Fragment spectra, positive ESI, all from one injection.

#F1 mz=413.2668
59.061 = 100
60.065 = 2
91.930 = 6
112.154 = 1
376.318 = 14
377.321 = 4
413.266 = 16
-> Composition C24H38NaO4+; not identified further. A better scan would help confirm this. Much of the strong signal is not assigned to this ion. tR 4.7 min.

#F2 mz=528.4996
57.071 = 75 (C4H9+)
59.061 = 91
71.086 = 100 (C5H11+)
85.102 = 64 (C6H13+)
91.930 = 19
101.060 = 59 (C5H9O2+)
111.044 = 45 (C6H7O2+)
129.055 = 58 (C6H9O3+)
147.066 = 41 (C6H11O4+)
311.258 = 43
-> Likely formula C32H62O4 ([M+NH4]+, ion C32H66NO4+). Likely class: Fatty Acyls. tR 4.7 min.
Chance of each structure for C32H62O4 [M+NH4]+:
  16% bis(11-methyldodecyl) hexanedioate, CC(C)CCCCCCCCCCOC(=O)CCCCC(=O)OCCCCCCCCCCC(C)C
  12% ditridecyl hexanedioate, CCCCCCCCCCCCCOC(=O)CCCCC(=O)OCCCCCCCCCCCCC
  72% other

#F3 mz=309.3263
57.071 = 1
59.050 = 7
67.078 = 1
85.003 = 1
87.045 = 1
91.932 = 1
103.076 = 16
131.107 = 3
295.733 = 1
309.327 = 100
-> Fragments with one fitting formula: 87.045 C4H7O2+, 59.050 C3H7O+. No formula scored well. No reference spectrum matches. tR 4.7 min.

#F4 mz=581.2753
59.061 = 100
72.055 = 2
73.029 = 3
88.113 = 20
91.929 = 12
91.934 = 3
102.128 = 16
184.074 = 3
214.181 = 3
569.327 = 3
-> Fragments with one fitting formula: 102.128 C6H16N+, 88.113 C5H14N+, 59.061 C2H7N2+. No formula scored well. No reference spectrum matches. tR 4.7 min.

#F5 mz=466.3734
59.050 = 33 (C3H7O+)
59.061 = 17
73.029 = 12 (C3H5O2+)
88.113 = 6
89.060 = 22
91.932 = 18
117.055 = 100 (C5H9O3+)
133.087 = 7
267.145 = 12 (C11H23O7+ loss of C13H29N)
315.129 = 18
-> Tentatively CCCCCCCCCCCCCOCCOCCOCCOCCOCC(=O)OC or a related isomer (C24H48O7, [M+NH4]+). Likely class: Carboxylic acids and derivatives. tR 4.7 min.
Chance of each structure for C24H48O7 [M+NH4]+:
  56% CCCCCCCCCCCCCOCCOCCOCCOCCOCC(=O)OC
  18% CCCCCCCCCCCCCOCCOCCOCCOCCOCCC(=O)O
  26% other

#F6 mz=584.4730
59.061 = 61
73.029 = 25 (C3H5O2+)
88.113 = 100
89.060 = 61 (C4H9O2+)
91.928 = 8
91.934 = 12
102.129 = 13
103.040 = 22 (C4H7O3+)
133.086 = 33 (C6H13O3+)
371.228 = 27 (C16H35O9+)
-> Composition C30H66NO9+; not identified further. Likely class: Organooxygen compounds. A better scan would help confirm this. tR 4.7 min.

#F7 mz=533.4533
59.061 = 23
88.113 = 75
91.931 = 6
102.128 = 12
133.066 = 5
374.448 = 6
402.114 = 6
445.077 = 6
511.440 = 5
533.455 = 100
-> Composition C32H62NaO4+; not identified further. Another ion of the same compound would help confirm this. Much of the strong signal is not assigned to this ion. tR 4.7 min.

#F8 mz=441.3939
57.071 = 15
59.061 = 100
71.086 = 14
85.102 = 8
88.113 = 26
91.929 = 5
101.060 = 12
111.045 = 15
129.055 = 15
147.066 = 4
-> Ion formula probably C27H53O4+. A better scan would help confirm this. Much of the strong signal is not assigned to this ion. tR 4.7 min.

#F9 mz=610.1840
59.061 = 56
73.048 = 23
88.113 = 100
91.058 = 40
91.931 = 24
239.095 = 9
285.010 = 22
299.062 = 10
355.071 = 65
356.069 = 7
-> Likely siloxane background ion. A better scan would help confirm this. tR 4.7 min.

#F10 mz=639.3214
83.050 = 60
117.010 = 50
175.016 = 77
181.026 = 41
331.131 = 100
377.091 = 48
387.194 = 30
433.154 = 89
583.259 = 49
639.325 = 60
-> Losses from the precursor: C4H8 to 583.259. No formula scored well. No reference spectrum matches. tR 4.7 min.

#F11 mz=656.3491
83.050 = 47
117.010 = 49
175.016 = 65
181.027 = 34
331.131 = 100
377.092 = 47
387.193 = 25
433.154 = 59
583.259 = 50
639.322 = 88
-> Losses from the precursor: NH3 to 639.322. Formula candidates: C35H50N3O9+ (score 0.16, explains 94%). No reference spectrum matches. tR 4.8 min.

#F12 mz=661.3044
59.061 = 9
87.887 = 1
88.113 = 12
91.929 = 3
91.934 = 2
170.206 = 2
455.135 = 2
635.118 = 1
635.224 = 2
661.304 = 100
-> Fragments with one fitting formula: 88.113 C5H14N+, 59.061 C2H7N2+. No formula scored well. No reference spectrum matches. tR 4.8 min.

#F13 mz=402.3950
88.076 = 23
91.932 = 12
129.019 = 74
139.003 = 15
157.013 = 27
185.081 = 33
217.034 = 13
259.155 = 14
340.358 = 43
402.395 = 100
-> Fragments with one fitting formula: 88.076 C4H10NO+. No formula scored well. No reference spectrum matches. tR 4.8 min.

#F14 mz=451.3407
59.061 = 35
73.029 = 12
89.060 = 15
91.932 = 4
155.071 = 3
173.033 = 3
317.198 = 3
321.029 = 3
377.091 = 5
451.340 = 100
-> Fragments with one fitting formula: 89.060 C4H9O2+, 73.029 C3H5O2+, 59.061 C2H7N2+. Commonly read as 89.060 (polyethylene glycol unit), though other structures fit. No formula scored well. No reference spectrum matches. tR 4.8 min.

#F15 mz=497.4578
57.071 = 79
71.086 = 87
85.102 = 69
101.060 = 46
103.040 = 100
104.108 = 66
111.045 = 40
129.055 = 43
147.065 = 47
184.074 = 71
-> Fragments with one fitting formula: 104.108 C5H14NO+, 103.040 C4H7O3+, 85.102 C6H13+, 71.086 C5H11+, 57.071 C4H9+. Commonly read as 104.108 (choline), though other structures fit. No formula scored well. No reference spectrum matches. tR 4.8 min.

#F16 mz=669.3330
83.050 = 84 (C5H7O+)
147.117 = 15 (C11H15+)
181.026 = 100 (C5H10O5P+)
189.032 = 37 (C7H10O4P+)
227.047 = 25 (C10H12O4P+)
313.120 = 57 (C15H22O5P+)
369.183 = 60 (C19H30O5P+)
557.209 = 15 (C26H39O9P2+ loss of C8H16)
613.270 = 48 (C30H47O9P2+ loss of C4H8)
669.333 = 78 (C34H55O9P2+ (precursor))
-> Likely formula C34H54O9P2 ([M+H]+, ion C34H55O9P2+). tR 4.8 min.
Chance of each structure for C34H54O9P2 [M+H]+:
  19% COP(=O)(OCC1(CO)COP(=O)(Oc2ccc(C(C)(C)C)cc2C(C)(C)C)OC1)Oc1ccc(C(C)(C)C)cc1C(C)(C)C (in silico)
  81% other

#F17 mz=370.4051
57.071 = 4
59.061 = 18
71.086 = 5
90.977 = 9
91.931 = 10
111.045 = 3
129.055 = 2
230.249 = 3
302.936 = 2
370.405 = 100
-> Ion formula probably C24H52NO+. tR 4.8 min.

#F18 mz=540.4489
59.061 = 100
71.086 = 8 (C5H11+)
73.029 = 19 (C3H5O2+)
88.113 = 21
89.061 = 42
91.930 = 24
103.040 = 41 (C4H7O3+)
133.086 = 25
315.130 = 17
327.204 = 23 (C14H31O8+)
-> Ion formula probably C28H62NO8+. tR 4.8 min.

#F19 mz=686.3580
83.050 = 72 (C5H7O+)
181.026 = 100 (C5H10O5P+)
189.032 = 33 (C7H10O4P+)
227.047 = 23 (C10H12O4P+)
313.121 = 57 (C15H22O5P+)
369.183 = 60 (C19H30O5P+)
557.208 = 27 (C26H39O9P2+ loss of C8H19N)
613.270 = 43 (C30H47O9P2+ loss of C4H11N)
669.333 = 99 (C34H55O9P2+ loss of NH3)
670.337 = 29
-> Likely formula C34H54O9P2 ([M+NH4]+, ion C34H58NO9P2+). tR 4.8 min.

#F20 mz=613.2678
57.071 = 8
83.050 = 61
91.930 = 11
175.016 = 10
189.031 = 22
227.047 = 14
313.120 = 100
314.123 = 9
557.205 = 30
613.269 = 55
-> Losses from the precursor: C4H8 to 557.205. Fragments with one fitting formula: 57.071 C4H9+. No formula scored well. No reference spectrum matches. tR 4.8 min.

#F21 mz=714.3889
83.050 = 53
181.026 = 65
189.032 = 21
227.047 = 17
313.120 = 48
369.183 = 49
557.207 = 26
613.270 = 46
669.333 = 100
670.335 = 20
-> Losses from the precursor: C2H7N to 669.333. No formula scored well. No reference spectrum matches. tR 4.8 min.

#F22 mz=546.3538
59.061 = 5
86.097 = 23 (C5H12N+)
91.929 = 10
91.935 = 2
104.108 = 100 (C5H14NO+)
146.982 = 22 (C2H5NaO4P+)
341.306 = 9 (C21H41O3+)
487.281 = 49 (C23H45NaO7P+ loss of C3H9N)
488.285 = 7
546.354 = 47 (C26H54NNaO7P+ (precursor))
-> Likely formula C26H54NO7P ([M+Na]+, ion C26H54NNaO7P+). Likely class: Glycerophospholipids. tR 4.9 min.

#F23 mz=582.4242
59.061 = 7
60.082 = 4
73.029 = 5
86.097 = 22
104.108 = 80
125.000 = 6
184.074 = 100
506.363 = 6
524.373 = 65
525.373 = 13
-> Fragments with one fitting formula: 104.108 C5H14NO+, 86.097 C5H12N+, 73.029 C3H5O2+, 59.061 C2H7N2+. Commonly read as 104.108 (choline), though other structures fit. No formula scored well. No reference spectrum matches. tR 4.9 min.

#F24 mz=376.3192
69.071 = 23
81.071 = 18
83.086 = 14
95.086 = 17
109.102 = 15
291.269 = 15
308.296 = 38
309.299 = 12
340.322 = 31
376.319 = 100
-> Fragments with one fitting formula: 109.102 C8H13+, 95.086 C7H11+, 83.086 C6H11+, 81.071 C6H9+, 69.071 C5H9+. Formula candidates: C24H42NO2+ (score 0.36, explains 92%). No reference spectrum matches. tR 4.9 min.

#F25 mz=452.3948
57.071 = 7 (C4H9+)
59.061 = 17
73.029 = 9 (C3H5O2+)
89.060 = 100
103.040 = 23 (C4H7O3+)
133.086 = 58
155.120 = 5
163.133 = 7 (C8H19O3+)
239.149 = 87 (C10H23O6+)
407.336 = 7 (C22H47O6+ loss of C2H7N)
-> Likely CCCCCCCCCCCCCCOCCOCCOCCOCCOCCO or a close isomer (C24H50O6, [M+NH4]+). Likely class: Organooxygen compounds. tR 4.9 min.
Chance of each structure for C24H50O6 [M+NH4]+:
  72% CCCCCCCCCCCCCCOCCOCCOCCOCCOCCO
  28% other

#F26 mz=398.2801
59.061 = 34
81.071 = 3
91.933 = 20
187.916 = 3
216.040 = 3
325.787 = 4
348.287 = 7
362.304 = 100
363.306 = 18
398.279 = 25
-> Losses from the precursor: HCl to 362.304. Fragments with one fitting formula: 59.061 C2H7N2+. No formula scored well. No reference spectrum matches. tR 4.9 min.

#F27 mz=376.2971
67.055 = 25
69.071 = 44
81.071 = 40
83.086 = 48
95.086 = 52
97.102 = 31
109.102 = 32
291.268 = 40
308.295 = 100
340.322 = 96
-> Losses from the precursor: HCl to 340.322. Fragments with one fitting formula: 109.102 C8H13+, 97.102 C7H13+, 95.086 C7H11+, 83.086 C6H11+, 81.071 C6H9+, 69.071 C5H9+, 67.055 C5H7+. No formula scored well. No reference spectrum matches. tR 4.9 min.

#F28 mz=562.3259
59.061 = 41
86.097 = 9 (C5H12N+)
88.113 = 8 (C5H14N+)
89.060 = 6
91.929 = 23
104.108 = 100 (C5H14NO+)
188.228 = 6
252.039 = 7 (C6H16KNO5P+)
343.363 = 7
562.325 = 33 (C26H54KNO7P+ (precursor))
-> A weak lead: LPC 18:0, C26H54NO7P, [M+K]+. A better scan would help confirm this. tR 4.9 min.

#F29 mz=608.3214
59.006 = 3
59.061 = 24
60.081 = 6 (C3H10N+)
86.097 = 8 (C5H12N+)
91.930 = 22
102.128 = 6 (C6H16N+)
104.108 = 100 (C5H14NO+)
184.074 = 7 (C5H15NO4P+)
198.968 = 8
608.323 = 29 (C28H51NO11P+ (precursor))
-> Ion formula probably C28H51NO11P+. tR 4.9 min.
Chance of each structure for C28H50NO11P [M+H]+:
  19% 2-(prostaglandin G2)-glycero-3-phosphocholine, CCCCCC(C=CC1C2CC(OO2)C1CC=CCCCC(=O)OC(CO)COP(=O)([O-])OCC[N+](C)(C)C)OO
  81% other

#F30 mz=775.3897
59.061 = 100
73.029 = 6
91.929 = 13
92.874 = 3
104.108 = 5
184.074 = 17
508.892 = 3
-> Fragments with one fitting formula: 104.108 C5H14NO+, 73.029 C3H5O2+, 59.061 C2H7N2+. No formula scored well. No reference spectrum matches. tR 4.9 min.

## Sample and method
Source: Homo sapiens
Acquired on: Q-Exactive
Preparation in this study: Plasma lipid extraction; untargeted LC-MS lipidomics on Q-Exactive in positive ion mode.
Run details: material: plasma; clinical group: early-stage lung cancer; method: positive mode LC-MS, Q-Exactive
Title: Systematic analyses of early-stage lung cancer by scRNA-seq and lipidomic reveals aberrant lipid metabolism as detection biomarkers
